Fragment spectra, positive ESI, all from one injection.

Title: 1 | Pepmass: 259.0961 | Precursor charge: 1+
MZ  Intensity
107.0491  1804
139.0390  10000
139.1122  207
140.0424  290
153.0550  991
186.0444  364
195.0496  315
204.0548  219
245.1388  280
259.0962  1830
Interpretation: C15H15O4+; most likely C15H14O4 as [M+H]+. No structure assigned. RT 214 s.
Possible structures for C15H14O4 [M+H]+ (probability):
- 0.13 Apigeniflavan, Oc1ccc(C2CCc3c(O)cc(O)cc3O2)cc1
- 0.11 5'-Hydroxyequol, Oc1ccc(C2COc3cc(O)cc(O)c3C2)cc1
- 0.76 something else
Peak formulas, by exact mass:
- 259.0962: C15H15O4+ precursor
- 153.0550: C8H9O3+
- 139.0390: C7H7O3+
- 107.0491: C7H7O+

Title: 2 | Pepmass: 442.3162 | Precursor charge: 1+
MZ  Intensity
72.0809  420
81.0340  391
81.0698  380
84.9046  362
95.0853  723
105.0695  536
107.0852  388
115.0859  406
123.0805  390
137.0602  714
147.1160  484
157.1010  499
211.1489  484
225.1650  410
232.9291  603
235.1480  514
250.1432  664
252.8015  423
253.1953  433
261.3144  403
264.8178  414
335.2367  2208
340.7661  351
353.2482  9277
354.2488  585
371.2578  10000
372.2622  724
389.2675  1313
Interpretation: Tentatively CC(CCC(=O)O)C1CCC2C3C(O)C(O)C4CC(O)CCC4(C)C3CC(O)C12C (C24H40O6, [M+NH4]+). Class: Steroids and steroid derivatives. RT 240 s.
Possible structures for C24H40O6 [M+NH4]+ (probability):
- 0.66 CC(CCC(=O)O)C1CCC2C3C(O)C(O)C4CC(O)CCC4(C)C3CC(O)C12C
- 0.04 CC(CCC(=O)O)C1CCC2C3C(O)CC4(O)CC(O)CCC4(C)C3CC(O)C12C
- 0.03 2b-Hydroxycholate, CC(CCC(=O)O)C1CCC2C3C(O)CC4CC(O)C(O)CC4(C)C3CC(O)C12C
- 0.27 something else
Peak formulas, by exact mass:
- 389.2675: C24H37O4+ loss of 2 H2O + NH3
- 371.2578: C24H35O3+ loss of H9NO3
- 353.2482: C24H33O2+ loss of H11NO4
- 235.1480: C18H19+
- 211.1489: C16H19+
- 157.1010: C12H13+
- 147.1160: C11H15+
- 137.0602: C8H9O2+
- 105.0695: C8H9+
- 95.0853: C7H11+

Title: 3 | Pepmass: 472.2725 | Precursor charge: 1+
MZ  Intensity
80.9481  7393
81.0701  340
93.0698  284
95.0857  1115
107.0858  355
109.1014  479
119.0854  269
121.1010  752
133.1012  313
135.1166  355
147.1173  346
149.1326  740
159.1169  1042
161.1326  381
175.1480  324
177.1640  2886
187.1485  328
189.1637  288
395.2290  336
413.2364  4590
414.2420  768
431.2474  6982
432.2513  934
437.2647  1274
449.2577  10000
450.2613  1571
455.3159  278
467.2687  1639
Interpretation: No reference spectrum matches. No confident formula. Low-mass fragments fit 159.1169 C12H15+, 149.1326 C11H17+, 121.1010 C9H13+, 95.0857 C7H11+. RT 344 s.

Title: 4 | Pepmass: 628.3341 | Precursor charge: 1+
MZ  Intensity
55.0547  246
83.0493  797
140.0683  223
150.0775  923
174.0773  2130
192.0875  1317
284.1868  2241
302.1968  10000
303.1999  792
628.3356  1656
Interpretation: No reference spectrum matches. No confident formula. Low-mass fragments fit 150.0775 C6H8N5+, 83.0493 C5H7O+. RT 265 s.

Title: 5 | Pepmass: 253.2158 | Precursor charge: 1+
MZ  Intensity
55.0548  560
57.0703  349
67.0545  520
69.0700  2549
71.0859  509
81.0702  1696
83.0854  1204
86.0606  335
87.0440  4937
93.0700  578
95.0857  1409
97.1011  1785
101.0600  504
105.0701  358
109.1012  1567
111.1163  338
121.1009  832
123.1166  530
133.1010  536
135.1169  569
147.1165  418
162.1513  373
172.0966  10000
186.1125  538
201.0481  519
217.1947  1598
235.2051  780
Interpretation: Composition C16H29O2+; not identified further. RT 275 s.
Peak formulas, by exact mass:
- 235.2051: C16H27O+ loss of H2O
- 217.1947: C16H25+ loss of 2 H2O
- 135.1169: C10H15+
- 133.1010: C10H13+
- 123.1166: C9H15+
- 121.1009: C9H13+
- 109.1012: C8H13+
- 101.0600: C5H9O2+
- 97.1011: C7H13+
- 95.0857: C7H11+
- 93.0700: C7H9+
- 87.0440: C4H7O2+
- 83.0854: C6H11+
- 81.0702: C6H9+
- 71.0859: C5H11+
- 69.0700: C5H9+
- 67.0545: C5H7+
- 55.0548: C4H7+

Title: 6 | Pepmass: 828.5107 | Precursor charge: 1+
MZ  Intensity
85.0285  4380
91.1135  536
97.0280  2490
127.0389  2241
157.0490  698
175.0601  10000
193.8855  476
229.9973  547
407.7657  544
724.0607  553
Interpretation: C43H74NO14+; most likely C43H70O14 as [M+NH4]+. No structure assigned. RT 308 s.
Peak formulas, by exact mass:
- 175.0601: C7H11O5+
- 157.0490: C7H9O4+
- 127.0389: C6H7O3+
- 97.0280: C5H5O2+
- 85.0285: C4H5O2+

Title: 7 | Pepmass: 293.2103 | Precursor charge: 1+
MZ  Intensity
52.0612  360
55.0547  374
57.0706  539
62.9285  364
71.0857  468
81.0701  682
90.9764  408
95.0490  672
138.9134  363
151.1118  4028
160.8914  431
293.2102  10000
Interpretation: Ion formula probably C18H29O3+. RT 360 s.
Possible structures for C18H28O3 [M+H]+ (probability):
- 0.07 3-(3-hydroxy-1-adamantyl)pentan-3-yl prop-2-enoate, C=CC(=O)OC(CC)(CC)C12CC3CC(CC(O)(C3)C1)C2
- 0.03 C=C(C)C(=O)OC12CC3CC(C1)CC(OC(C)(C)C)(C3)C2
- 0.90 something else
Peak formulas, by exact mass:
- 293.2102: C18H29O3+ precursor
- 151.1118: C10H15O+
- 95.0490: C6H7O+
- 81.0701: C6H9+
- 71.0857: C5H11+
- 57.0706: C4H9+
- 55.0547: C4H7+

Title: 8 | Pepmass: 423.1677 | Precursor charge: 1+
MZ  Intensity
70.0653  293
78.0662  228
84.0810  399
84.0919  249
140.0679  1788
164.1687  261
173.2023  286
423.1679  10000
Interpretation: Composition C22H28KN2O4+; not identified further. This ion alone may not settle the call. RT 213 s.

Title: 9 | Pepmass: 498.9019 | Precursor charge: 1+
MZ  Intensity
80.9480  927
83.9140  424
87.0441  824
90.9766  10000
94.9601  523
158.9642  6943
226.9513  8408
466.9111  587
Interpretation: Probably not a sample metabolite as such: salt cluster ion, C7H3O10F6Na6+. RT 488 s.

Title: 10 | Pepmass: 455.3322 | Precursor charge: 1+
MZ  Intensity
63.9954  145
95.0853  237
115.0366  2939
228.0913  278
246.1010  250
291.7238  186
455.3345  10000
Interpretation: Ion formula probably C24H48NaO6+. This scan alone may not settle the call. RT 417 s.
Peak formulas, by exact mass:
- 455.3345: C24H48NaO6+ precursor
- 115.0366: C3H8NaO3+
- 95.0853: C7H11+

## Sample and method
Organism or sample type: Mus musculus
Acquired on: Q Exactive
Preparation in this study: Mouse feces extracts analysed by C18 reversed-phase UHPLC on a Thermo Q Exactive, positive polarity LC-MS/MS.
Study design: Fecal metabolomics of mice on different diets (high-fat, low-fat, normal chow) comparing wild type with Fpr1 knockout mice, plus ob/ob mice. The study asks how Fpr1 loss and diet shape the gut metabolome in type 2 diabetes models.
Genotype: Fpr1 knockout
Medium: normal chow diet
Material: feces
Study: SEED - Fpr1
